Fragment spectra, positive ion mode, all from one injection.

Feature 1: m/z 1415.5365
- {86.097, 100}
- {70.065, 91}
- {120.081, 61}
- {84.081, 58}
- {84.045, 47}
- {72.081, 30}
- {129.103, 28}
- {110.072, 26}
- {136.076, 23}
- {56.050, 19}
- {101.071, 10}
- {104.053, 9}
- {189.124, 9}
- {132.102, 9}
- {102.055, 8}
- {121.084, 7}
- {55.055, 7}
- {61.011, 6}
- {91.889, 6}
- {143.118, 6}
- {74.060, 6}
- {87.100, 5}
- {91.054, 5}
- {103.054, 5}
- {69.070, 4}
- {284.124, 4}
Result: Low-mass fragments fit 143.118 C7H15N2O+, 136.076 C8H10NO+, 132.102 C6H14NO2+, 129.103 C6H13N2O+, 120.081 C8H10N+, 110.072 C5H8N3+, 102.055 C4H8NO2+, 101.071 C4H9N2O+, 91.054 C7H7+, 86.097 C5H12N+, 84.081 C5H10N+, 84.045 C4H6NO+, 74.060 C3H8NO+, 72.081 C4H10N+, 70.065 C4H8N+, 56.050 C3H6N+, 55.055 C4H7+. RT = 3.7 min

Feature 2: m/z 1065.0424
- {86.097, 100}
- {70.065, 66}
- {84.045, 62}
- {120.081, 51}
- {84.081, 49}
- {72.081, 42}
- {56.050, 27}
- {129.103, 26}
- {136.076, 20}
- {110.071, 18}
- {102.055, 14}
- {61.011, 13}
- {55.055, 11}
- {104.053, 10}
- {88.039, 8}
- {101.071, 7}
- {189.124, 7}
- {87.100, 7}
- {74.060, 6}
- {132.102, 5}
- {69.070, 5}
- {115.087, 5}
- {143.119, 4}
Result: Low-mass fragments fit 136.076 C8H10NO+, 129.103 C6H13N2O+, 120.081 C8H10N+, 110.071 C5H8N3+, 102.055 C4H8NO2+, 101.071 C4H9N2O+, 88.039 C3H6NO2+, 86.097 C5H12N+, 84.081 C5H10N+, 84.045 C4H6NO+, 74.060 C3H8NO+, 72.081 C4H10N+, 70.065 C4H8N+, 56.050 C3H6N+, 55.055 C4H7+. RT = 3.7 min

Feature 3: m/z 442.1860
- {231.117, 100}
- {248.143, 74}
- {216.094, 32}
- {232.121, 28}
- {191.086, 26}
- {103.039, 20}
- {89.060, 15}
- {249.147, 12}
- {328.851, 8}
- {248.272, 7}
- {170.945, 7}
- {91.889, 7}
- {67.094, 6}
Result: Likely formula C24H27NO7 ([M+H]+, ion C24H28NO7+). Confidence 0.79. RT = 3.0 min.
Possible structures for C24H27NO7 [M+H]+ (probability): 45% NCCC=C1c2ccccc2CC(OC2OC(C(=O)O)C(O)C(O)C2O)c2ccccc21; 55% not listed
Annotated peaks: 248.143 = C18H18N+; 231.117 = C18H15+; 216.094 = C17H12+•; 191.086 = C15H11+; 103.039 = C4H7O3+

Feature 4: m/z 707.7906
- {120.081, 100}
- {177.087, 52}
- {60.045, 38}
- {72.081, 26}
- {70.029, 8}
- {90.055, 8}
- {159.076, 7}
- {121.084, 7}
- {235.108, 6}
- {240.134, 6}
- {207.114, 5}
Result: Low-mass fragments fit 159.076 C6H11N2O3+, 120.081 C8H10N+, 90.055 C3H8NO2+, 72.081 C4H10N+, 70.029 C3H4NO+, 60.045 C2H6NO+. RT = 3.4 min

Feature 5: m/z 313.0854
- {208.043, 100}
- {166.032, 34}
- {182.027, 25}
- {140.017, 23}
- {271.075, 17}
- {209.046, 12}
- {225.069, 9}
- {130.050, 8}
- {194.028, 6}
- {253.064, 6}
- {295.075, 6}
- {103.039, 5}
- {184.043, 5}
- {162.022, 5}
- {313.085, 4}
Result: Likely Acetaminophen mercapturate, CC(=O)Nc1ccc(O)c(SCC(NC(C)=O)C(=O)O)c1 (C13H16N2O5S, [M+H]+). Class: Carboxylic acids and derivatives. Confidence 0.75. RT = 1.9 min.
Possible structures for C13H16N2O5S [M+H]+ (probability): 75% Acetaminophen mercapturate, CC(=O)Nc1ccc(O)c(SCC(NC(C)=O)C(=O)O)c1; 25% not listed
Annotated peaks: 313.085 = C13H17N2O5S+ (precursor); 295.075 = C13H15N2O4S+ (H2O lost); 271.075 = C11H15N2O4S+ (C2H2O lost); 253.064 = C11H13N2O3S+ (C2H4O2 lost); 225.069 = C10H13N2O2S+ (C3H4O3 lost); 208.043 = C10H10NO2S+; 194.028 = C9H8NO2S+; 184.043 = C8H10NO2S+ (piece *Sc1cc(NC(C)=O)ccc1O); 182.027 = C8H8NO2S+ (piece *Sc1cc(NC(C)=O)ccc1O); 166.032 = C8H8NOS+; 162.022 = C5H8NO3S+ (piece *SCC(NC(C)=O)C(=O)O); 140.017 = C6H6NOS+; 130.050 = C5H8NO3+ (piece *CC(NC(C)=O)C(=O)O); 103.039 = C4H7O3+

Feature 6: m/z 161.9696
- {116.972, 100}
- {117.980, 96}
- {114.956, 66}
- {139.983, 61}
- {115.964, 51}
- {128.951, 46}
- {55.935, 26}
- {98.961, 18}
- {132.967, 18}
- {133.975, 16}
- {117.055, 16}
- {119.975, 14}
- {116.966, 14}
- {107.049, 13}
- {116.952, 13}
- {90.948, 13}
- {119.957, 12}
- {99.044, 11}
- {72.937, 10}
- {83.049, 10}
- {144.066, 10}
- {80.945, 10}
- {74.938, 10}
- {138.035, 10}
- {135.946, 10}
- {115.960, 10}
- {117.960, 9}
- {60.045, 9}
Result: Likely inorganic or metal-containing ion. Confidence 0.80. RT = 3.6 min

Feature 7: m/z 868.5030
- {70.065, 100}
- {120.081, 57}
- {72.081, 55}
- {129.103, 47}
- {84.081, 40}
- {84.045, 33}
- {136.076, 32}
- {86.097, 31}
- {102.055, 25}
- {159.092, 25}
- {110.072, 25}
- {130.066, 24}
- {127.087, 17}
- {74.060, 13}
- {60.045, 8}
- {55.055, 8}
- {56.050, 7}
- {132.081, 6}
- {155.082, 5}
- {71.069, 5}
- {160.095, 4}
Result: Low-mass fragments fit 159.092 C10H11N2+, 136.076 C8H10NO+, 132.081 C9H10N+, 130.066 C9H8N+, 129.103 C6H13N2O+, 127.087 C6H11N2O+, 120.081 C8H10N+, 110.072 C5H8N3+, 102.055 C4H8NO2+, 86.097 C5H12N+, 84.081 C5H10N+, 84.045 C4H6NO+, 74.060 C3H8NO+, 72.081 C4H10N+, 70.065 C4H8N+, 60.045 C2H6NO+, 56.050 C3H6N+, 55.055 C4H7+. RT = 3.7 min

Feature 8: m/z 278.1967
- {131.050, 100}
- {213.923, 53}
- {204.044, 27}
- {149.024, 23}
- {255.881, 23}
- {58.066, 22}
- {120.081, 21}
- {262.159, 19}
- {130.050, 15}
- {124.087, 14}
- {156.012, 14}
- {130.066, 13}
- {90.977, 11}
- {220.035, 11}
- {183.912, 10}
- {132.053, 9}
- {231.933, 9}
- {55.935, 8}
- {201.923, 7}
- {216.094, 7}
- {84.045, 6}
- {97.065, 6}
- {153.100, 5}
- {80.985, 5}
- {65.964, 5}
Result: Ion formula C13H28NO5+; adduct and structure open. This scan alone may not settle the call. RT = 3.0 min

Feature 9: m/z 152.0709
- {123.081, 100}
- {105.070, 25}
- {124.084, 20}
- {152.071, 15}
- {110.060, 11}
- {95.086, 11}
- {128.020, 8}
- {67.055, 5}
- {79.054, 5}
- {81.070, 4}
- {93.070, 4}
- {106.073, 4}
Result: Tentative composition C8H10NO2+. Some main peaks are unassigned, so the spectrum may be mixed. RT = 2.6 min

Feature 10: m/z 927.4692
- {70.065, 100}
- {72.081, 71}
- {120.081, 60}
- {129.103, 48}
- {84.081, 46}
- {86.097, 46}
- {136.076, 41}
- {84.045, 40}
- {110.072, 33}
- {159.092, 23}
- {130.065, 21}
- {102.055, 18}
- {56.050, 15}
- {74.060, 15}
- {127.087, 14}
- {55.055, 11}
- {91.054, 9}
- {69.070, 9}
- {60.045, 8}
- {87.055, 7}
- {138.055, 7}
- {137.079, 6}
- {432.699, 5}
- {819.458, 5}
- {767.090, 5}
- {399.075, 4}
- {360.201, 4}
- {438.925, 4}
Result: Low-mass fragments fit 159.092 C10H11N2+, 138.055 C7H8NO2+, 136.076 C8H10NO+, 130.065 C9H8N+, 129.103 C6H13N2O+, 127.087 C6H11N2O+, 120.081 C8H10N+, 110.072 C5H8N3+, 102.055 C4H8NO2+, 91.054 C7H7+, 87.055 C3H7N2O+, 86.097 C5H12N+, 84.081 C5H10N+, 84.045 C4H6NO+, 74.060 C3H8NO+, 72.081 C4H10N+, 70.065 C4H8N+, 69.070 C5H9+, 60.045 C2H6NO+, 56.050 C3H6N+, 55.055 C4H7+. RT = 3.6 min

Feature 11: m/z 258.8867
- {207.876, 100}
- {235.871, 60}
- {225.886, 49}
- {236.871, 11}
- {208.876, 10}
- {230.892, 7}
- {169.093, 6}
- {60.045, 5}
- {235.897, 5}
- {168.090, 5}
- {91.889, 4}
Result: Likely iron adduct ion: Fe2C4H5NO5+. Confidence 0.76. RT = 3.5 min

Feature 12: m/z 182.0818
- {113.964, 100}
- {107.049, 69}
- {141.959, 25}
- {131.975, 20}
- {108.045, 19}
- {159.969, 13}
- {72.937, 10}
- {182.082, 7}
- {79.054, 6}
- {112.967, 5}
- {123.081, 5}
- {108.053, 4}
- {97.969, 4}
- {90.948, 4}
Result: Tentative composition C9H12NO3+. This scan alone may not settle the call. Some main peaks are unassigned, so the spectrum may be mixed. RT = 2.0 min

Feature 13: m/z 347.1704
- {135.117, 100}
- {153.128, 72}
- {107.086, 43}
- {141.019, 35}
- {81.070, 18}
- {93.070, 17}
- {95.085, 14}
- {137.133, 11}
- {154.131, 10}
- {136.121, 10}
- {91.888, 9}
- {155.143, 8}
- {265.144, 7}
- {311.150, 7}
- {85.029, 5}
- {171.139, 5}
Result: Likely formula C16H26O8 ([M+H]+, ion C16H27O8+). Confidence 0.84. RT = 3.0 min.
Annotated peaks: 311.150 = C16H23O6+ (2 H2O lost); 265.144 = C15H21O4+ (CH6O4 lost); 171.139 = C10H19O2+; 155.143 = C10H19O+; 153.128 = C10H17O+; 141.019 = C6H5O4+; 137.133 = C10H17+; 135.117 = C10H15+; 107.086 = C8H11+; 95.085 = C7H11+; 93.070 = C7H9+; 85.029 = C4H5O2+; 81.070 = C6H9+

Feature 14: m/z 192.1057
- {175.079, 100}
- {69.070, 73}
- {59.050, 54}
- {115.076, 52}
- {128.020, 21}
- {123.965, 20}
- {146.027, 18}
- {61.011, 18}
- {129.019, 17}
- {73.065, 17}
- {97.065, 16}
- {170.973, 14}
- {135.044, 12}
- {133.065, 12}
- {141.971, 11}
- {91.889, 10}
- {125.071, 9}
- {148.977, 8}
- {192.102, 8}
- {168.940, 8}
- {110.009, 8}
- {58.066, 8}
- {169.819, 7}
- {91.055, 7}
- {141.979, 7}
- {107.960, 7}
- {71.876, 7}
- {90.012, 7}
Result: Tentative composition C8H18NO2S+. This spectrum alone may not be enough to confirm it. Confidence 0.84. RT = 2.0 min.
Annotated peaks: 175.079 = C8H15O2S+ (NH3 lost); 115.076 = C6H11O2+ (C2H7NS lost); 97.065 = C6H9O+ (C2H9NOS lost); 91.055 = C7H7+; 73.065 = C4H9O+; 69.070 = C5H9+; 61.011 = C2H5S+; 59.050 = C3H7O+; 58.066 = C3H8N+

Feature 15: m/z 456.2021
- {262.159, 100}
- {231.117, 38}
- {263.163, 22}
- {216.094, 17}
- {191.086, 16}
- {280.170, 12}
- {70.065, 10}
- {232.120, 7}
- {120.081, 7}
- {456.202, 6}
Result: Tentatively CNCCC=C1c2ccccc2CC(OC2OC(C(=O)O)C(O)C(O)C2O)c2ccccc21 or a related isomer (C25H29NO7, [M+H]+). Class: Organooxygen compounds. Confidence 0.68. RT = 2.8 min.
Possible structures for C25H29NO7 [M+H]+ (probability): 68% CNCCC=C1c2ccccc2CC(OC2OC(C(=O)O)C(O)C(O)C2O)c2ccccc21; 14% CN(CCC=C1c2ccccc2CC(O)c2ccccc21)C1OC(C(=O)O)C(O)C(O)C1O; 18% not listed
Annotated peaks: 456.202 = C25H30NO7+ (precursor); 280.170 = C19H22NO+; 262.159 = C19H20N+; 231.117 = C18H15+; 216.094 = C17H12+•; 191.086 = C15H11+; 120.081 = C8H10N+; 70.065 = C4H8N+

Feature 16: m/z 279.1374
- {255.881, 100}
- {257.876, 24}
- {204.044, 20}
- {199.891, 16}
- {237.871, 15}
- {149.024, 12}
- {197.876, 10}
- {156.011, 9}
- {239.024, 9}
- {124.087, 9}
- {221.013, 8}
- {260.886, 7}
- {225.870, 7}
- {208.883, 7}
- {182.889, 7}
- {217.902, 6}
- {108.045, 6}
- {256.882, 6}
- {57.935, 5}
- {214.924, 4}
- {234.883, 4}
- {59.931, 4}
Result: Tentative composition C19H19O2+. This scan alone may not settle the call. Some main peaks are unassigned, so the spectrum may be mixed. RT = 3.4 min

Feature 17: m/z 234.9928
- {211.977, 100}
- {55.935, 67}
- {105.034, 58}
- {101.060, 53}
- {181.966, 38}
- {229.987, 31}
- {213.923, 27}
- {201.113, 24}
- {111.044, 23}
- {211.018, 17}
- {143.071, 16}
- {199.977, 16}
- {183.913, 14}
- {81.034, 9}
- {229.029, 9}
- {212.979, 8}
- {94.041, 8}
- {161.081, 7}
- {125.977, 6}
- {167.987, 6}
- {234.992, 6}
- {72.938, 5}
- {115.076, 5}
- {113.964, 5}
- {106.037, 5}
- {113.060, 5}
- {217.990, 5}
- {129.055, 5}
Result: Likely inorganic or metal-containing ion. Confidence 0.80. RT = 2.9 min

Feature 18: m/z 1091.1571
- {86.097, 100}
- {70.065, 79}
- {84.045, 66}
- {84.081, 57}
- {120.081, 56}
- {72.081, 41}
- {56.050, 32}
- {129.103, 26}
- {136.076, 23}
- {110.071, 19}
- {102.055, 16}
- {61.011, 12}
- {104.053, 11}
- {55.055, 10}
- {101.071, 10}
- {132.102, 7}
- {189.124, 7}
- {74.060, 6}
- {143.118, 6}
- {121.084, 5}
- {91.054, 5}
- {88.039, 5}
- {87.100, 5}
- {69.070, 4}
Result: Low-mass fragments fit 143.118 C7H15N2O+, 136.076 C8H10NO+, 132.102 C6H14NO2+, 129.103 C6H13N2O+, 120.081 C8H10N+, 110.071 C5H8N3+, 102.055 C4H8NO2+, 101.071 C4H9N2O+, 91.054 C7H7+, 88.039 C3H6NO2+, 86.097 C5H12N+, 84.081 C5H10N+, 84.045 C4H6NO+, 74.060 C3H8NO+, 72.081 C4H10N+, 70.065 C4H8N+, 56.050 C3H6N+, 55.055 C4H7+. RT = 3.6 min

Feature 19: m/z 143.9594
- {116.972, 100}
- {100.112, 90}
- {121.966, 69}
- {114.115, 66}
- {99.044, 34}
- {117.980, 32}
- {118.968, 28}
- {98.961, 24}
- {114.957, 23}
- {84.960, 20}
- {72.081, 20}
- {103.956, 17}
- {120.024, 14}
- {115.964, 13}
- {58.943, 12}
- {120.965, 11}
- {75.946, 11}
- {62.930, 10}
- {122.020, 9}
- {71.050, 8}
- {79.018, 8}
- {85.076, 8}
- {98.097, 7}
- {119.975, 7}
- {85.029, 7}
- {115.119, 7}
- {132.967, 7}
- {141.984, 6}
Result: Losses from the precursor: CO to 115.964. RT = 3.3 min

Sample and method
Source: Homo sapiens
Acquired on: Q Exactive
Study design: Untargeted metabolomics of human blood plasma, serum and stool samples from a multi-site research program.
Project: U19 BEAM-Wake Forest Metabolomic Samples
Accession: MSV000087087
